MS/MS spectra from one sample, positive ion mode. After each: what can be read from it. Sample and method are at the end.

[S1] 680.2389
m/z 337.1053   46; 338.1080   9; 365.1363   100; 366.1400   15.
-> Tentative formulas, best first: C28H42NO18+, score 0.70. If right, neutral C28H38O18, [M+NH4]+. It comes off at 49 s.

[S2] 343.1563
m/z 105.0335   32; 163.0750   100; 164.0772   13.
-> Tentative formulas, best first: C20H24ClN2O+, score 0.22. It comes off at 59 s.

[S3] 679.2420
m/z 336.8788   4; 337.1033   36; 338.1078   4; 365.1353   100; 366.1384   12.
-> Ion formula probably C35H35N8O5S+. This scan alone may not settle the call. It comes off at 61 s.
Structure candidates for C35H34N8O5S [M+H]+, most likely first: 19% [C-]#[N+]C(=Cc1cc2c(s1)-c1ccc(N(C)CCOC(=O)NCc3ccc(COc4nc(N)nc5nc[nH]c45)cc3)cc1C2(C)C)C(=O)OC; 10% COC(=O)C(C#N)=Cc1cc2c(s1)-c1ccc(N(C)CCOC(=O)NCc3ccc(COc4nc(N)nc5nc[nH]c45)cc3)cc1C2(C)C; 71% other

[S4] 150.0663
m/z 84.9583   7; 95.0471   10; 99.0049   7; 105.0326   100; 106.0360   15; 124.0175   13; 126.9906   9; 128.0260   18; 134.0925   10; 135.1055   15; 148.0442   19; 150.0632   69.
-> Ion formula probably C7H8N3O+. This scan alone may not settle the call. It comes off at 69 s.

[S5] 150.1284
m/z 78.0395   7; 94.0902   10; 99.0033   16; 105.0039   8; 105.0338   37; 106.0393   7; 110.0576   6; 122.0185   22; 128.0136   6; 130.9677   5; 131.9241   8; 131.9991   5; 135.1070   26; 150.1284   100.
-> Ion formula probably C10H16N+. This scan alone may not settle the call. It comes off at 77 s.

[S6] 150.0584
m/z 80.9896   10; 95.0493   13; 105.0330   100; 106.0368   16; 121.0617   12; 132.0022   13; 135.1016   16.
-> Ion formula probably C5H12NO2S+. This scan alone may not settle the call. It comes off at 91 s.

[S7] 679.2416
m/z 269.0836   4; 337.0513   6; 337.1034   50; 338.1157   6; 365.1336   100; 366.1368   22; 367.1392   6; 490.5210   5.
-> Ion formula probably C35H35N8O5S+. This scan alone may not settle the call. It comes off at 107 s.
Structure candidates for C35H34N8O5S [M+H]+, most likely first: 17% [C-]#[N+]C(=Cc1cc2c(s1)-c1ccc(N(C)CCOC(=O)NCc3ccc(COc4nc(N)nc5nc[nH]c45)cc3)cc1C2(C)C)C(=O)OC; 8% COC(=O)C(C#N)=Cc1cc2c(s1)-c1ccc(N(C)CCOC(=O)NCc3ccc(COc4nc(N)nc5nc[nH]c45)cc3)cc1C2(C)C; 75% other

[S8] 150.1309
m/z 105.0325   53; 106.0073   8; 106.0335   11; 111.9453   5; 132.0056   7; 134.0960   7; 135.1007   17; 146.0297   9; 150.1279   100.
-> Unknown. It comes off at 108 s.

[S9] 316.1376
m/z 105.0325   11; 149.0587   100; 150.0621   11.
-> Tentative formulas, best first: C14H22NO7+, score 0.10. It comes off at 109 s.

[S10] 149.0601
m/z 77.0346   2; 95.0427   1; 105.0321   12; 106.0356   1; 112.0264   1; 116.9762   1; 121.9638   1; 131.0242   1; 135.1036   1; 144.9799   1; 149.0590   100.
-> The ion is C9H9O2+. It comes off at 109 s.

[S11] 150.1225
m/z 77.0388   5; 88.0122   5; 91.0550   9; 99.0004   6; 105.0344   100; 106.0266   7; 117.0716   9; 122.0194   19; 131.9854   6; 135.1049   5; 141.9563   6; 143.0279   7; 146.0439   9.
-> Unassigned. It comes off at 114 s.

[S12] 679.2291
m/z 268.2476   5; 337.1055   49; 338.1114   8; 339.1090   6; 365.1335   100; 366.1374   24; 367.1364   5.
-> Tentative formulas, best first: C38H35N2O10+, score 0.08. It comes off at 119 s.

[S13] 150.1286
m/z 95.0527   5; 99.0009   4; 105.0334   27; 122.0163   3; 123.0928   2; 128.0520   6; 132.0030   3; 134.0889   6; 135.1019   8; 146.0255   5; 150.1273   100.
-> Ion formula probably C10H16N+. It comes off at 120 s.

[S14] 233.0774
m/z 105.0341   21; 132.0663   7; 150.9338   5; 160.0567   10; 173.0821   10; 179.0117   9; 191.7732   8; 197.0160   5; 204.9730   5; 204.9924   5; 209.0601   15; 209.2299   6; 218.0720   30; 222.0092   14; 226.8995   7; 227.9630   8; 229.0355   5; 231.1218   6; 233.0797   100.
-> The ion is C11H14NaO4+. This ion alone may not settle the call. It comes off at 123 s.

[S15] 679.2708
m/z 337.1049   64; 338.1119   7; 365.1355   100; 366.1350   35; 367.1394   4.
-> Tentative formulas, best first: C32H43N2O14+, score 0.13. It comes off at 126 s.

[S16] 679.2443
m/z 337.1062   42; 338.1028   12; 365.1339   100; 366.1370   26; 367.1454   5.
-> Unassigned. It comes off at 137 s.

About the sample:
Mass spectrometer: maXis
Run type: blank
Study: Danone fermentation study
